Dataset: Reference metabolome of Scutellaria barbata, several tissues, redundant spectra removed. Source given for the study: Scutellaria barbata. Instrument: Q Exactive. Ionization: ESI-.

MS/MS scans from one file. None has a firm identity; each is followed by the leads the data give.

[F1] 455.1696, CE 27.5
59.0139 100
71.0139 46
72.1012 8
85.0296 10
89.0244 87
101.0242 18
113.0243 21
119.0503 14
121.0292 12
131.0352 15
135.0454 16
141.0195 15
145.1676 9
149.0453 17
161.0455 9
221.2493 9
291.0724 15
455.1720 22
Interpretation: Candidate ion formulas, none certain: C18H32O11P- (score 0.65, explains 85%); C25H27O8- (score 0.25, explains 81%). Assuming C18H32O11P-: main product ions: 161.0455 C6H9O5-, 149.0453 C5H9O5-, 141.0195 C6H5O4-, 135.0454 C8H7O2-, 131.0352 C5H7O4-, 121.0292 C7H5O2-, 119.0503 C8H7O-, 113.0243 C5H5O3-, 101.0242 C4H5O3-, 89.0244 C3H5O3-, 85.0296 C4H5O2-, 71.0139 C3H3O2-, 59.0139 C2H3O2-.

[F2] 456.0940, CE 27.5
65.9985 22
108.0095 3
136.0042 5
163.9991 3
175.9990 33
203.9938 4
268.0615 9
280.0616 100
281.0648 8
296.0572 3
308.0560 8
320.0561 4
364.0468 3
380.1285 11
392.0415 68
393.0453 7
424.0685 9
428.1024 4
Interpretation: Tentative composition C22H18NO10-.
Annotated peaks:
m/z 424.0685 C21H14NO9-
m/z 320.0561 C18H10NO5-
m/z 308.0560 C17H10NO5-
m/z 280.0616 C16H10NO4-
m/z 268.0615 C15H10NO4-
m/z 65.9985 C3NO-

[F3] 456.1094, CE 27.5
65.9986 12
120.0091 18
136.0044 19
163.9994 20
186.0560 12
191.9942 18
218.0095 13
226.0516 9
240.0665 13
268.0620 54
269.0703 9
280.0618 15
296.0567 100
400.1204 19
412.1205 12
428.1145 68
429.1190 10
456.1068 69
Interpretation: Tentative composition C26H18NO7-.
Annotated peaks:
m/z 456.1068 C26H18NO7- (precursor)
m/z 428.1145 C25H18NO6-
m/z 412.1205 C25H18NO5-
m/z 400.1204 C24H18NO5-
m/z 296.0567 C16H10NO5-
m/z 280.0618 C16H10NO4-
m/z 268.0620 C15H10NO4-
m/z 240.0665 C14H10NO3-
m/z 226.0516 C13H8NO3-
m/z 186.0560 C11H8NO2-
m/z 65.9986 C3NO-
Candidates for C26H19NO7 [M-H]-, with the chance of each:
COC(=O)c1ccc(N2C(=O)c3ccc(C(=O)OCC(=O)c4ccc(C)cc4)cc3C2=O)cc1 0.06
COC(=O)c1ccc(N2C(=O)c3ccc(C(=O)OC(C)C(=O)c4ccccc4)cc3C2=O)cc1 0.05
COc1ccc(C(=O)COC(=O)c2ccc3c(c2)C(=O)N(c2ccc(C(C)=O)cc2)C3=O)cc1 0.03
none of these 0.86
